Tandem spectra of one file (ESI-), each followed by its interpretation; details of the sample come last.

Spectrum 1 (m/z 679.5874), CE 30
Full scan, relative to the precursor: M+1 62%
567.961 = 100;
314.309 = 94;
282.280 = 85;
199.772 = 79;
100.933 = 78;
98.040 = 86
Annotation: Ion formula probably C42H79O6-. A better scan would help confirm this. Much of the strong signal is not assigned to this ion. Retention time: 1171 s.

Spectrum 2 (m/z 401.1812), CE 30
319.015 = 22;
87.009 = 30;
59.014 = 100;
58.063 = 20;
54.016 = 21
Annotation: Ion formula probably C19H29O9-. Confidence 0.84. The spectrum may be mixed. Retention time: 1169 s.

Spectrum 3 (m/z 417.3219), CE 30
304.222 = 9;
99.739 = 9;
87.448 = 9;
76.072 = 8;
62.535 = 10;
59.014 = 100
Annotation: Composition C23H45O6-; not identified further. Confidence 0.92. The spectrum may be mixed. Retention time: 1168 s.

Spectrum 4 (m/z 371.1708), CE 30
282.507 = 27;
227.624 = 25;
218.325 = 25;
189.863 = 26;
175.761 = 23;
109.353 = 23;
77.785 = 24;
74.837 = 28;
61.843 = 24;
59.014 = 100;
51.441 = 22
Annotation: Composition C18H27O8-; not identified further. A better scan would help confirm this. Much of the strong signal is not assigned to this ion. The spectrum may be mixed. Retention time: 1170 s.

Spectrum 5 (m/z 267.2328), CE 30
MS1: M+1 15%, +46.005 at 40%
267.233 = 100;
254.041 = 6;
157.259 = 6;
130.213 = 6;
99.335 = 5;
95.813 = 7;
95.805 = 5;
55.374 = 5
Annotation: Composition C17H31O2-; not identified further. Possibly formed in the source. Retention time: 1168 s.

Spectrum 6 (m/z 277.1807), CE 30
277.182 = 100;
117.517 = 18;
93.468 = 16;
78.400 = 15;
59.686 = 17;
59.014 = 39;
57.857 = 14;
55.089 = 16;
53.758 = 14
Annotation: Composition C17H25O3-; not identified further. A better scan would help confirm this. The spectrum may be mixed. Retention time: 1169 s.

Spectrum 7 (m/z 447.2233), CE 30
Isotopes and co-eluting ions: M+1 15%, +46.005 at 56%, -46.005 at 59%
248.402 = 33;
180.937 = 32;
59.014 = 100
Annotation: Ion formula probably C21H35O10-. A better scan would help confirm this. Confidence 0.88. Retention time: 1170 s.

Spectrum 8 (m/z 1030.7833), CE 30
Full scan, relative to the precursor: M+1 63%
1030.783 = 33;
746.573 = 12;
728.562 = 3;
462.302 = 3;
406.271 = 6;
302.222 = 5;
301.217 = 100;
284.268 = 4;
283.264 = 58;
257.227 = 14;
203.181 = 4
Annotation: Likely formula C61H110NO9P ([M-H]-, ion C61H109NO9P-). Class: Glycerophospholipids. Confidence 0.96. Retention time: 1170 s.
Candidates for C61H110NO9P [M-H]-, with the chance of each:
- 30% CCC=CCC=CCC=CCC=CCC=CCCCC(=O)OC(COC(=O)CCCCCCCCCCCCCCCCC)COP(=O)(O)OCCNC(=O)CCCCCCCCCCCCCCCCC
- 9% CCC=CCC=CCC=CCC=CCC=CCCCC(=O)OCC(COP(=O)(O)OCCNC(=O)CCCCCCCCCCCCCCCCC)OC(=O)CCCCCCCCCCCCCCCCC
- 4% CCC=CCC=CCC=CCC=CCC=CCCCC(=O)OCC(COP(=O)(O)OCCNC(=O)CCCCC)OC(=O)CCCCCCCCCCCCCCCCCCCCCCCCCCCCC
- 3% CCC=CCC=CCC=CCC=CCC=CCCCC(=O)OCC(COP(=O)(O)OCCNC(=O)CCCCCCCCCCCCCCC)OC(=O)CCCCCCCCCCCCCCCCCCC
- 54% not listed

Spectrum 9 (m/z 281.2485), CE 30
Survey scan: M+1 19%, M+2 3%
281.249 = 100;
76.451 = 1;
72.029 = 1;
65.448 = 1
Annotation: Ion formula probably C18H33O2-. A better scan would help confirm this. Retention time: 1168 s.

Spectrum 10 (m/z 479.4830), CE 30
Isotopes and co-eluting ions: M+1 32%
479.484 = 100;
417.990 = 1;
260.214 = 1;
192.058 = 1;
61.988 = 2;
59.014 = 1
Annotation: Ion formula probably C32H63O2-. A better scan would help confirm this. Retention time: 1170 s.

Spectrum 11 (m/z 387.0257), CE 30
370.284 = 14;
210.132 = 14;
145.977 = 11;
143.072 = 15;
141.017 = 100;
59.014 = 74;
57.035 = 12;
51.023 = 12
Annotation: Probably not a sample metabolite as such: salt cluster ion, C10H15O10Na4-. Confidence 0.80. The spectrum may be mixed. Retention time: 1169 s.

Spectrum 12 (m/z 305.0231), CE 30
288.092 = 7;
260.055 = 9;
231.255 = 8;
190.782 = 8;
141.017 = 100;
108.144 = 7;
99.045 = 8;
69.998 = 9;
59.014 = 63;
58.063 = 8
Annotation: Probably not a sample metabolite as such: salt cluster ion, C8H12O8Na3-. A better scan would help confirm this. Confidence 0.95. The spectrum may be mixed. Retention time: 1169 s.

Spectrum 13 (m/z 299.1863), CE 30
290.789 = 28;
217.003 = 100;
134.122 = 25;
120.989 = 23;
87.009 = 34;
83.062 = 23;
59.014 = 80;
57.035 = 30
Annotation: Ion formula probably C16H27O5-. A better scan would help confirm this. The spectrum may be mixed. Retention time: 1169 s.

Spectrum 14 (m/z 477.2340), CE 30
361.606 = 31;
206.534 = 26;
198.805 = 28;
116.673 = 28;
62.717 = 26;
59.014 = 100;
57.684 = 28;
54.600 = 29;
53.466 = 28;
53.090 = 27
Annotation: Ion formula probably C22H37O11-. A better scan would help confirm this. Much of the strong signal is not assigned to this ion. The spectrum may be mixed. Retention time: 1169 s.

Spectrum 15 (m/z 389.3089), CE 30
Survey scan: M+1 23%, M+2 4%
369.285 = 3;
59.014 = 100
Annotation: Formula candidates: C22H45O3S- 0.79. If right, neutral C22H46O3S, [M-H]-. Retention time: 1168 s.

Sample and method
Species: Caenorhabditis elegans
Acquired on: Thermo Orbitrap ID-X Tribrid
Preparation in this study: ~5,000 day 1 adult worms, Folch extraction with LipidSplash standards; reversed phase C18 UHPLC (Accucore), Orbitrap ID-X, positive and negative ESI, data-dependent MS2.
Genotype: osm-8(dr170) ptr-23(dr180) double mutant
Time: day 1 adult
Method: negative mode lipidomics, C18
Material: whole worms (day 1 adults)
Medium: NGM plates with OP50, 51 mM NaCl
Project: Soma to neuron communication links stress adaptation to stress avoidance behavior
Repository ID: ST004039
